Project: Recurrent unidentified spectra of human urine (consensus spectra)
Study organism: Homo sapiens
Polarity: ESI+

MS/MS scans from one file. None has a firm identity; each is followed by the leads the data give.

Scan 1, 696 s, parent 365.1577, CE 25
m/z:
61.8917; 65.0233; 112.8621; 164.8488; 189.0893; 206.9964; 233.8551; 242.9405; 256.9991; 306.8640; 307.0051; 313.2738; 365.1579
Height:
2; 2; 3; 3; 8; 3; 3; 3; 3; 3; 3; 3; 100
The ion is C14H30KO8+. This ion alone may not settle the call.

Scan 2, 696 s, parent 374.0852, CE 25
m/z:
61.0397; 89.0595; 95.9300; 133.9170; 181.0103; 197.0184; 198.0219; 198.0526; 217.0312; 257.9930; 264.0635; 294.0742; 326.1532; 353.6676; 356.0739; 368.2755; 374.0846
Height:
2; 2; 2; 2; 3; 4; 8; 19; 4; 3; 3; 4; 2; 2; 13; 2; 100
Likely formula C16H17NO8 ([M+Na]+, ion C16H17NNaO8+). A better scan would help confirm this. Confidence 0.82.
Assigned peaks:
374.0846 C16H17NNaO8+ (precursor)
356.0739 C16H15NNaO7+ loss of H2O
294.0742 C15H13NNaO4+ loss of CH4O4
264.0635 C14H11NNaO3+
198.0526 C10H9NNaO2+
181.0103 C6H6NaO5+
89.0595 C4H9O2+
Candidates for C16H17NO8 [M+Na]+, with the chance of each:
Cc1cc(=O)oc2cc(NC(=O)C3OC(O)C(O)C(O)C3O)ccc12 (in silico): 0.10
something else: 0.90

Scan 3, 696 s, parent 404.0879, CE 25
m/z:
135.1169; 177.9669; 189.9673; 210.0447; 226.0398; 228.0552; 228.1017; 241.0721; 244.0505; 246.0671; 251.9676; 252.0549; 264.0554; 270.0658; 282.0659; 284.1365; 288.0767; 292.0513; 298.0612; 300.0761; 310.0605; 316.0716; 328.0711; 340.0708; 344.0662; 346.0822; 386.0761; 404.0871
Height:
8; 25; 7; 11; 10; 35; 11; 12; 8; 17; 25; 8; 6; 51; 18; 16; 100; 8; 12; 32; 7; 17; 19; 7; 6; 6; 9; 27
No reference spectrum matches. Formula: undetermined. Neutral losses: C6H8O6 to 228.0552. Low-mass fragments fit 135.1169 C10H15+.

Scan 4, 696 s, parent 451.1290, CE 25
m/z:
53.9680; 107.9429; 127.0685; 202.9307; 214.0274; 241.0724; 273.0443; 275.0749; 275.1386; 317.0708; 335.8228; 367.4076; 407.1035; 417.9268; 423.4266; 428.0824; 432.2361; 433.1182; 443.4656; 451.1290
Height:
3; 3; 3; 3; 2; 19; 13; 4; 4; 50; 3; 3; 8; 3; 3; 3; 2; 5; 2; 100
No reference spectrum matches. Formula candidates: C19H23N4O7S+ (score 0.23, explains 53%).

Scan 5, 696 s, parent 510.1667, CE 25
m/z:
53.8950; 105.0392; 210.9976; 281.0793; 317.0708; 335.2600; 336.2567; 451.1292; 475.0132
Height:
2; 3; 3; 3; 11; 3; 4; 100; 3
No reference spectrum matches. Formula candidates: C29H24N3O6+ (score 0.29, explains 59%).

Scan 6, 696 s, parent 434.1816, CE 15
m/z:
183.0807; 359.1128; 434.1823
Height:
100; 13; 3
Ion formula probably C22H28NO8+. Confidence 0.80.
Assigned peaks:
434.1823 C22H28NO8+ (precursor)
359.1128 C19H19O7+ loss of C3H9NO
183.0807 C13H11O+

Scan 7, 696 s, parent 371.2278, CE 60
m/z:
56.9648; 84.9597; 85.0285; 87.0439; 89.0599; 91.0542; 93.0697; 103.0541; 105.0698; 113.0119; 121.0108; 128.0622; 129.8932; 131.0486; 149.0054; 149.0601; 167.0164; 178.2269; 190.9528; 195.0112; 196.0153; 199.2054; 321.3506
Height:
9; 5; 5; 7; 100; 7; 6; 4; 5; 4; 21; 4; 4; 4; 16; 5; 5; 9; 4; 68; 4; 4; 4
[M+H]+ of C16H34O9; best candidate, uncertain: Octaethylene glycol, OCCOCCOCCOCCOCCOCCOCCOCCO. Some main peaks are unassigned, so the spectrum may be mixed.

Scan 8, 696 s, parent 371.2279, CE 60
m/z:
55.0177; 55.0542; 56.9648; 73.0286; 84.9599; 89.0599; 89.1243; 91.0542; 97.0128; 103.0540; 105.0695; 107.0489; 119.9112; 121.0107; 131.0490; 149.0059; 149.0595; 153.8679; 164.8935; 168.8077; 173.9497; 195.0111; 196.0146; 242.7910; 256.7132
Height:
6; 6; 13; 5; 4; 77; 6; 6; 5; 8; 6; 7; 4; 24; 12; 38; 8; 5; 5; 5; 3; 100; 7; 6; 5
Ion formula probably C16H35O9+. Some main peaks are unassigned, so the spectrum may be mixed.
